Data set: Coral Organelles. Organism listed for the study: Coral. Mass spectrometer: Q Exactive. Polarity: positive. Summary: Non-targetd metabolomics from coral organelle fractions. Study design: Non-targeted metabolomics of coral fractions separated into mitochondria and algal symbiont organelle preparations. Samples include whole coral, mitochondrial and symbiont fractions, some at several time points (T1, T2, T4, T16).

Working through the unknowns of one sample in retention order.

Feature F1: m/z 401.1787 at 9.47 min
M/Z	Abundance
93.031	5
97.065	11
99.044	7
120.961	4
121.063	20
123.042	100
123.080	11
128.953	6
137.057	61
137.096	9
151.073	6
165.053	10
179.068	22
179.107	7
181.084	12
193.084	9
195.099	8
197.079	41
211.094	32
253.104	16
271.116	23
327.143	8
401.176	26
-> Ion C17H30NaO9+, likely [M+Na]+ of C17H30O9; structure open. This scan alone may not settle the call. Confidence 0.81.
Peak assignments: 401.176: C17H30NaO9+ (precursor); 327.143: C16H23O7+ (loss of CH7NaO2); 271.116: C11H20NaO6+ (loss of C6H10O3); 253.104: C11H18NaO5+ (loss of C6H12O4); 211.094: C9H16NaO4+ (loss of C8H14O5); 197.079: C8H14NaO4+; 181.084: C8H14NaO3+; 179.107: C11H15O2+; 165.053: C7H10NaO3+; 151.073: C7H12NaO2+; 137.096: C9H13O+; 121.063: C6H10NaO+; 99.044: C5H7O2+; 97.065: C6H9O+; 93.031: C4H6NaO+

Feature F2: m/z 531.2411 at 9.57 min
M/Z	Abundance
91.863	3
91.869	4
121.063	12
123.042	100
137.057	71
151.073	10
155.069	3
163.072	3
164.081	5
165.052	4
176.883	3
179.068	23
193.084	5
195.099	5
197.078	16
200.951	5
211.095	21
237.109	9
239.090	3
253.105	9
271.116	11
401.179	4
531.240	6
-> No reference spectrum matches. Formula candidates: C23H40NaO12+ (85% of fragment height).

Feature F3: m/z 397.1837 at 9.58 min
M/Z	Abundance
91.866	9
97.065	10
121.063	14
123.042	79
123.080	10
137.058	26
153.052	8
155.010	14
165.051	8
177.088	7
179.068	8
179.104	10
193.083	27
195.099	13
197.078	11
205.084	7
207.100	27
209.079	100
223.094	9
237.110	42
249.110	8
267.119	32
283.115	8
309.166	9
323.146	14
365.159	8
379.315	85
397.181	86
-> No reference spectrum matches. Formula: undetermined. Small ions: 97.065 C6H9O+.

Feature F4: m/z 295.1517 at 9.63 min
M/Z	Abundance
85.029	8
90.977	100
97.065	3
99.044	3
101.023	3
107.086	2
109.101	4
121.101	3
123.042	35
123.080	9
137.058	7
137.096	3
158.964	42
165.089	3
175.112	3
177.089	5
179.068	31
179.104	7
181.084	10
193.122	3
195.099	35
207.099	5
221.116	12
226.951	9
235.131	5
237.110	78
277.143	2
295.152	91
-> Tentative composition C14H24NaO5+. Confidence 0.58.
Peak assignments: 295.152: C14H24NaO5+ (precursor); 235.131: C12H20NaO3+ (loss of C2H4O2); 221.116: C13H17O3+ (loss of CH7NaO2); 207.099: C10H16NaO3+ (loss of C4H8O2); 181.084: C8H14NaO3+ (loss of C6H10O2); 179.104: C9H16NaO2+ (loss of C5H8O3); 177.089: C9H14NaO2+ (loss of C5H10O3); 85.029: C4H5O2+

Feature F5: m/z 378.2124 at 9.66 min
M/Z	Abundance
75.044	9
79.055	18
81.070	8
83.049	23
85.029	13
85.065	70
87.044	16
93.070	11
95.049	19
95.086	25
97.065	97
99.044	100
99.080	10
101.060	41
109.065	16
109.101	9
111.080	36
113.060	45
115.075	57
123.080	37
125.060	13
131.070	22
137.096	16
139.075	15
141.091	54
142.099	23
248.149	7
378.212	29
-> Ion C17H32NO8+, likely [M+NH4]+ of C17H28O8; structure open. Confidence 0.77.
Peak assignments: 378.212: C17H32NO8+ (precursor); 248.149: C11H22NO5+ (loss of C6H10O3); 141.091: C8H13O2+; 139.075: C8H11O2+; 137.096: C9H13O+; 131.070: C6H11O3+; 125.060: C7H9O2+; 115.075: C6H11O2+; 113.060: C6H9O2+; 111.080: C7H11O+; 109.101: C8H13+; 109.065: C7H9O+; 101.060: C5H9O2+; 99.080: C6H11O+; 99.044: C5H7O2+; 97.065: C6H9O+; 95.086: C7H11+; 95.049: C6H7O+; 93.070: C7H9+; 87.044: C4H7O2+; 85.065: C5H9O+; 85.029: C4H5O2+; 83.049: C5H7O+; 81.070: C6H9+; 79.055: C6H7+; 75.044: C3H7O2+
Possible structures for C17H28O8 [M+NH4]+ (probability): C(OCC(COCC1CO1)(COCC1CO1)COCC1CO1)C1CO1 22%; something else 78%

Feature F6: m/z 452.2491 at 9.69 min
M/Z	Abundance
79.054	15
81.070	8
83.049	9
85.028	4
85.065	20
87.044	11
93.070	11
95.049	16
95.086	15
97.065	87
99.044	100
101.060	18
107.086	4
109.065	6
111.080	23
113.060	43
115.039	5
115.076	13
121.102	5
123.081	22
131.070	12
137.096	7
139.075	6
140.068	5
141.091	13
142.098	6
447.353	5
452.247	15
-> Ion C20H38NO10+, likely [M+NH4]+ of C20H34O10; structure open. Confidence 0.76.
Peak assignments: 452.247: C20H38NO10+ (precursor); 141.091: C8H13O2+; 139.075: C8H11O2+; 137.096: C9H13O+; 131.070: C6H11O3+; 121.102: C9H13+; 115.076: C6H11O2+; 115.039: C5H7O3+; 113.060: C6H9O2+; 111.080: C7H11O+; 109.065: C7H9O+; 107.086: C8H11+; 101.060: C5H9O2+; 99.044: C5H7O2+; 97.065: C6H9O+; 95.086: C7H11+; 95.049: C6H7O+; 93.070: C7H9+; 87.044: C4H7O2+; 85.065: C5H9O+; 85.028: C4H5O2+; 83.049: C5H7O+; 81.070: C6H9+; 79.054: C6H7+

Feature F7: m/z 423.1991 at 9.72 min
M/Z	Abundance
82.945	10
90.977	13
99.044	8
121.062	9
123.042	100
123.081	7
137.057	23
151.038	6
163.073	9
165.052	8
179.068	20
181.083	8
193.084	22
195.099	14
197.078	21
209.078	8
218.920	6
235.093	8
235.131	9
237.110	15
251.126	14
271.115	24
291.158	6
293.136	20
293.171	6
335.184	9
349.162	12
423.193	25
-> Ion C20H32NaO8+, likely [M+Na]+ of C20H32O8; structure open. Confidence 0.84.
Peak assignments: 349.162: C17H26NaO6+ (loss of C3H6O2); 335.184: C17H28NaO5+ (loss of C3H4O3); 293.171: C15H26NaO4+ (loss of C5H6O4); 293.136: C14H22NaO5+ (loss of C6H10O3); 291.158: C17H23O4+ (loss of C3H9NaO4); 271.115: C11H20NaO6+ (loss of C9H12O2); 251.126: C12H20NaO4+ (loss of C8H12O4); 235.131: C12H20NaO3+ (loss of C8H12O5); 235.093: C11H16NaO4+ (loss of C9H16O4); 209.078: C9H14NaO4+; 197.078: C8H14NaO4+; 181.083: C8H14NaO3+; 165.052: C7H10NaO3+; 163.073: C8H12NaO2+; 151.038: C6H8NaO3+; 121.062: C6H10NaO+; 99.044: C5H7O2+

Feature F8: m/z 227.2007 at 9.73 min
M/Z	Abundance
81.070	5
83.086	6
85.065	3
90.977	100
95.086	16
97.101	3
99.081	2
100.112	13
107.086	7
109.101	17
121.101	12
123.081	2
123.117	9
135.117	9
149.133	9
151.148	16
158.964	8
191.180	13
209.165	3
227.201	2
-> Ion C14H27O2+, likely [M+H]+ of C14H26O2; structure open. Much of the strong signal is not assigned to this ion.

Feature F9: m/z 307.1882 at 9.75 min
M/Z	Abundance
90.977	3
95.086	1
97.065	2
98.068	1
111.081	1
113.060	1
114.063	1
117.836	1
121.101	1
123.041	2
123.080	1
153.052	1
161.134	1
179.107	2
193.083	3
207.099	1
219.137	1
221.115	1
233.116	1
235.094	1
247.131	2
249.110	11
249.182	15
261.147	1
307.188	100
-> Tentative composition C16H28NaO4+. This ion alone may not settle the call. Confidence 0.60.
Peak assignments: 307.188: C16H28NaO4+ (precursor); 261.147: C14H22NaO3+ (loss of C2H6O); 249.182: C14H26NaO2+ (loss of C2H2O2); 249.110: C12H18NaO4+ (loss of C4H10); 247.131: C13H20NaO3+ (loss of C3H8O); 235.094: C11H16NaO4+ (loss of C5H12); 233.116: C12H18NaO3+ (loss of C4H10O); 221.115: C11H18NaO3+ (loss of C5H10O); 207.099: C10H16NaO3+ (loss of C6H12O); 179.107: C11H15O2+ (loss of C5H13NaO2); 153.052: C6H10NaO3+ (loss of C10H18O); 121.101: C9H13+ (loss of C7H15NaO4); 113.060: C6H9O2+ (loss of C10H19NaO2); 111.081: C7H11O+ (loss of C9H17NaO3); 97.065: C6H9O+; 95.086: C7H11+

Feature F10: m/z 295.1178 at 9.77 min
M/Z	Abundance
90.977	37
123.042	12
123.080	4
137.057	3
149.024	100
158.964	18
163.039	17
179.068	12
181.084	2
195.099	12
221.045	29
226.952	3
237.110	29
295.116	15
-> Ion C15H19O6+, likely [M+H]+ of C15H18O6; structure open. Confidence 0.81.
Peak assignments: 295.116: C15H19O6+ (precursor); 221.045: C11H9O5+ (loss of C4H10O); 163.039: C9H7O3+ (loss of C6H12O3); 149.024: C8H5O3+ (loss of C7H14O3)

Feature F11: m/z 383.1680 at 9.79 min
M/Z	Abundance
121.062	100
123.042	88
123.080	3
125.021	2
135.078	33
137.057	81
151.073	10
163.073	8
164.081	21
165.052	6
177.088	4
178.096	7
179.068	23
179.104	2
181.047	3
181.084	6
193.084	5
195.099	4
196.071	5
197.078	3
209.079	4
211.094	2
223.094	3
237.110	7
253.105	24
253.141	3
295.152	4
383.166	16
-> Ion C17H28NaO8+, likely [M+Na]+ of C17H28O8; structure open. Confidence 0.82.
Peak assignments: 383.166: C17H28NaO8+ (precursor); 253.105: C11H18NaO5+ (loss of C6H10O3); 181.084: C8H14NaO3+; 165.052: C7H10NaO3+; 163.073: C8H12NaO2+; 151.073: C7H12NaO2+; 135.078: C7H12NaO+; 121.062: C6H10NaO+

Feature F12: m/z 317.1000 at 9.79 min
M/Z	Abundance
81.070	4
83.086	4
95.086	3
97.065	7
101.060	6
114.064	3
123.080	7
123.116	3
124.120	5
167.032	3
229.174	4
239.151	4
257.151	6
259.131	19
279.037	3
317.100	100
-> Composition C15H18NaO6+; not identified further. This ion alone may not settle the call.

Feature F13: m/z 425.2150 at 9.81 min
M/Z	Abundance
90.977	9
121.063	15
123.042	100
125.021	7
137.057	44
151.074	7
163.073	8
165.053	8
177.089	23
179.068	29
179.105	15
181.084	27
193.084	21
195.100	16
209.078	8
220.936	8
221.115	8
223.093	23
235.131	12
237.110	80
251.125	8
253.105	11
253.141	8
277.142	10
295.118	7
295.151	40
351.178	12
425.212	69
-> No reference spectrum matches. Formula candidates: C20H34NaO8+ (93% of fragment height).

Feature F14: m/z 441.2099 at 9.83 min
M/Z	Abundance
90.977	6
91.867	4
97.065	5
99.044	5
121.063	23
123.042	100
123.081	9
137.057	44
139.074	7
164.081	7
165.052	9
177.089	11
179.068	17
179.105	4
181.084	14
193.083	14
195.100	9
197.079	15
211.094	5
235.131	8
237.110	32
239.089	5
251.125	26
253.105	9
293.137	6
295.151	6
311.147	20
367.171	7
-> Ion C20H34NaO9+, likely [M+Na]+ of C20H34O9; structure open. Confidence 0.87.
Peak assignments: 311.147: C14H24NaO6+ (loss of C6H10O3); 295.151: C14H24NaO5+ (loss of C6H10O4); 293.137: C14H22NaO5+ (loss of C6H12O4); 253.105: C11H18NaO5+ (loss of C9H16O4); 251.125: C12H20NaO4+ (loss of C8H14O5); 239.089: C10H16NaO5+; 235.131: C12H20NaO3+; 211.094: C9H16NaO4+; 197.079: C8H14NaO4+; 181.084: C8H14NaO3+; 179.105: C9H16NaO2+; 177.089: C9H14NaO2+; 165.052: C7H10NaO3+; 139.074: C6H12NaO2+; 121.063: C6H10NaO+; 99.044: C5H7O2+; 97.065: C6H9O+

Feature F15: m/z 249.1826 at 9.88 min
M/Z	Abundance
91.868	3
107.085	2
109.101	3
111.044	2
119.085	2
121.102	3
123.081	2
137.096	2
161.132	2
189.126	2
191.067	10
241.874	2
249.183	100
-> Composition C14H26NaO2+; not identified further. This ion alone may not settle the call.
